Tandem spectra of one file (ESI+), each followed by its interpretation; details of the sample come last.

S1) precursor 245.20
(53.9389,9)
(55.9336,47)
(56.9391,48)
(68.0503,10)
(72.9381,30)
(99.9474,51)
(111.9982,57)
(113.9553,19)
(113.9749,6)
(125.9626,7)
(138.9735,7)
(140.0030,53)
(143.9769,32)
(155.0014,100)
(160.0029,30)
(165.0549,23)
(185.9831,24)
Likely inorganic or metal-containing ion. This scan alone may not settle the call. Confidence 0.78. RT = 235 s

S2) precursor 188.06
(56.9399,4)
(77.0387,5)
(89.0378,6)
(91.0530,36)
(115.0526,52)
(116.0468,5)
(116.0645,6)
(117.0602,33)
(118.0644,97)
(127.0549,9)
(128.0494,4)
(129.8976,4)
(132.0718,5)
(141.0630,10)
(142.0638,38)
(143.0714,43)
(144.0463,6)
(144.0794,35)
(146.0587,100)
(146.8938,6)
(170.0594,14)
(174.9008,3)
Likely inorganic or metal-containing ion. This scan alone may not settle the call. Confidence 0.78. RT = 236 s

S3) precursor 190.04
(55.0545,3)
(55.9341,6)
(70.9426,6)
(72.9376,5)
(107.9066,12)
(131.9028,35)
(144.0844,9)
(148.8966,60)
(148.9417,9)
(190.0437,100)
Likely inorganic or metal-containing ion. This scan alone may not settle the call. Confidence 0.78. RT = 236 s

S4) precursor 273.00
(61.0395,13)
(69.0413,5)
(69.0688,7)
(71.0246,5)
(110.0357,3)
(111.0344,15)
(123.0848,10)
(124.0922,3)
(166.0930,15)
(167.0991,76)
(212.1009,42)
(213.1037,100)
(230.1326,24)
Likely inorganic or metal-containing ion. This scan alone may not settle the call. Confidence 0.78. RT = 236 s

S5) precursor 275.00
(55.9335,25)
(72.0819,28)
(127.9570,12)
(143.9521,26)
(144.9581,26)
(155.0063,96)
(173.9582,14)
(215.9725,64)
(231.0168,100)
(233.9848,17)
Likely inorganic or metal-containing ion. This scan alone may not settle the call. Confidence 0.78. RT = 236 s

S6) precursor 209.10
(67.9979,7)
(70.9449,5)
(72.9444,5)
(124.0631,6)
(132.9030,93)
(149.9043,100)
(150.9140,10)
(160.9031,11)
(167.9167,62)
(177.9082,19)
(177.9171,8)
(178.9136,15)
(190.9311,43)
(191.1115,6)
Likely inorganic or metal-containing ion. Confidence 0.80. RT = 235 s

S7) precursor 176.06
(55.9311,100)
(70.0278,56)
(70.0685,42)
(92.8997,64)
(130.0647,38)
Likely inorganic or metal-containing ion. This scan alone may not settle the call. Confidence 0.78. RT = 236 s

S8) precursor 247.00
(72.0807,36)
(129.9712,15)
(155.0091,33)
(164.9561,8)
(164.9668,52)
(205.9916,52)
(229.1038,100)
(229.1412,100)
Likely inorganic or metal-containing ion. This scan alone may not settle the call. Confidence 0.78. RT = 235 s

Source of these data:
Organism or sample type: Mus musculus
Acquired on: ABI Sciex 5600 TripleTOF
Preparation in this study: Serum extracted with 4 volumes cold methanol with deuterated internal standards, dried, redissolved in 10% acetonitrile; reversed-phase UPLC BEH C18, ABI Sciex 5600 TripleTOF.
Run details: treatment: none (chow diet); genotype: wild type; material: serum; chromatography: Reversed phase; ACQUITY UPLC BEH C18 (100 x 2.1mm,1.7um)
Dataset: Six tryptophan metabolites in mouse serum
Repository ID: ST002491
